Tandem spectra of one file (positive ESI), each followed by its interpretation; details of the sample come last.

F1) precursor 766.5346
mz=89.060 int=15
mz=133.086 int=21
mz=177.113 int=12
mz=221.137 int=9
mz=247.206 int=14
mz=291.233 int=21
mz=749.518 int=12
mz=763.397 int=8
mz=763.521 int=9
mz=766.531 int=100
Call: Best ion formula, uncertain: C39H76NO13+. Retention 381 s.

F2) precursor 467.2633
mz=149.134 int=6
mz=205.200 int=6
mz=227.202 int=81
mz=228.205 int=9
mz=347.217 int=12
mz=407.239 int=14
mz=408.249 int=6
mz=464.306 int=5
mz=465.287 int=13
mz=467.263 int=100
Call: Best ion formula, uncertain: C23H40NaO8+. This scan alone may not settle the call. Retention 382 s.

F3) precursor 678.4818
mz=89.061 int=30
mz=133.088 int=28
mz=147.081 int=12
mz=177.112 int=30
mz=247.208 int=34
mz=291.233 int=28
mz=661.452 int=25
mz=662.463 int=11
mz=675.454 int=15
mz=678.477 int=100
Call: Composition C35H68NO11+; not identified further. This scan alone may not settle the call. Retention 382 s.

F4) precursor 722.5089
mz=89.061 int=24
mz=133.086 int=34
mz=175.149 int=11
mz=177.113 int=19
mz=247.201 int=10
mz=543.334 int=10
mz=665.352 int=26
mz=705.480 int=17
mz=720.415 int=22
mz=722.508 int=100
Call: Composition C37H72NO12+; not identified further. This scan alone may not settle the call. Retention 383 s.

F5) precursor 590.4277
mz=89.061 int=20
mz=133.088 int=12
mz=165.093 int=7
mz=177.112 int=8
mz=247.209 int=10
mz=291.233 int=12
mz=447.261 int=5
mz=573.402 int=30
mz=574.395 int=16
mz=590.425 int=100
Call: Composition C31H60NO9+; not identified further. This scan alone may not settle the call. Retention 384 s.

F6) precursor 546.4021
mz=89.060 int=14
mz=121.066 int=11
mz=133.087 int=35
mz=177.113 int=12
mz=291.234 int=27
mz=403.230 int=13 ion=C20H35O8+
mz=471.296 int=14
mz=529.374 int=62 ion=C29H53O8+ (NH3 lost)
mz=530.372 int=18
mz=546.401 int=100 ion=C29H56NO8+ (precursor)
Call: Composition C29H56NO8+; not identified further. This scan alone may not settle the call. Retention 384 s.

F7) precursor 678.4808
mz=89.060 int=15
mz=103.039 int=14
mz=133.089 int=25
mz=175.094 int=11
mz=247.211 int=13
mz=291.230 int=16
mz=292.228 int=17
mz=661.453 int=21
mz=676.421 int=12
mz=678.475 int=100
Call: Best ion formula, uncertain: C35H68NO11+. Retention 384 s.

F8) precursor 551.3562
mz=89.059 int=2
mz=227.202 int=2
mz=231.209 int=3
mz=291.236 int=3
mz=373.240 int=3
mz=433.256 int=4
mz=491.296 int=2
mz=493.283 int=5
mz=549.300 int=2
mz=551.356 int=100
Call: Best ion formula, uncertain: C29H52NaO8+. Another ion of the same compound would help confirm this. Retention 384 s.

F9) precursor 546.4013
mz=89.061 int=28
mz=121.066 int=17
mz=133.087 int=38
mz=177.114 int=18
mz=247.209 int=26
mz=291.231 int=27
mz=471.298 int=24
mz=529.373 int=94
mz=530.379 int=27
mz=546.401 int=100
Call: Composition C29H56NO8+; not identified further. This scan alone may not settle the call. Retention 385 s.

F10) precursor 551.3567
mz=89.060 int=6
mz=161.131 int=3 ion=C12H17+
mz=231.211 int=3 ion=C17H27+
mz=373.235 int=6 ion=C21H34NaO4+
mz=433.256 int=7 ion=C23H38NaO6+
mz=471.293 int=3
mz=493.279 int=14 ion=C25H42NaO8+ (C4H10 lost)
mz=494.275 int=3
mz=549.298 int=3
mz=551.356 int=100 ion=C29H52NaO8+ (precursor)
Call: Tentatively CCCCCCCCCc1ccc(OCCOCCOCCOCCOCCOCCOCCO)cc1 or a related isomer (C29H52O8, [M+Na]+). Another ion of the same compound would help confirm this. Retention 386 s.

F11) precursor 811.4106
mz=451.283 int=6 ion=C27H40NaO4+
mz=511.301 int=8 ion=C29H44NaO6+
mz=571.329 int=6 ion=C26H51O13+
mz=631.342 int=4 ion=C33H52NaO10+
mz=691.366 int=9
mz=751.391 int=9
mz=752.387 int=4
mz=807.522 int=5
mz=809.434 int=26
mz=811.406 int=100 ion=C39H64NaO16+ (precursor)
Call: Best ion formula, uncertain: C39H64NaO16+. This scan alone may not settle the call. Retention 389 s.

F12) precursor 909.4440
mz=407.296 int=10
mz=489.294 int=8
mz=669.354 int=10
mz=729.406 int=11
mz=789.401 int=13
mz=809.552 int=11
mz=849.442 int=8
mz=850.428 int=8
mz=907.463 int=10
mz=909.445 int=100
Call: Best ion formula, uncertain: C44H70NaO18+. Retention 389 s.

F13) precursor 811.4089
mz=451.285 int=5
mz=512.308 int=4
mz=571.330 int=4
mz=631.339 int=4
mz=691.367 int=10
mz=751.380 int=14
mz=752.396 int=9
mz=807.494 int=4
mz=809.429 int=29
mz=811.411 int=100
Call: Best ion formula, uncertain: C39H64NaO16+. This scan alone may not settle the call. Retention 390 s.

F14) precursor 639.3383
mz=89.060 int=7 ion=C4H9O2+
mz=145.099 int=5
mz=257.227 int=5 ion=C19H29+
mz=459.277 int=8 ion=C20H43O11+
mz=519.293 int=14
mz=577.331 int=7 ion=C30H50NaO9+ (CH2O3 lost)
mz=579.312 int=20 ion=C29H48NaO10+ (C2H4O2 lost)
mz=580.315 int=6
mz=637.353 int=31
mz=639.336 int=100 ion=C31H52NaO12+ (precursor)
Call: Best ion formula, uncertain: C31H52NaO12+. This scan alone may not settle the call. Retention 390 s.

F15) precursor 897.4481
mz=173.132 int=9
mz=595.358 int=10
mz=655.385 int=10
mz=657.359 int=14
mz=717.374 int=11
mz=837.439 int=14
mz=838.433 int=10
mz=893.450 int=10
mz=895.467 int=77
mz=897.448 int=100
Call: Best ion formula, uncertain: C43H70NaO18+. This scan alone may not settle the call. Retention 390 s.

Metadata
Organism: Homo sapiens
Acquired on: maXis
Preparation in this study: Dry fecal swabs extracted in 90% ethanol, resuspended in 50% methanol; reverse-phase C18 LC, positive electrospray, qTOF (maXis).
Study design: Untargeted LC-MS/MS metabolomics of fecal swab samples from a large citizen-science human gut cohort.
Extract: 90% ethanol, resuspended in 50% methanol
Clinical group: unhealthy (not otherwise specified)
Material: feces
Dataset: AmericanGut3K dataset
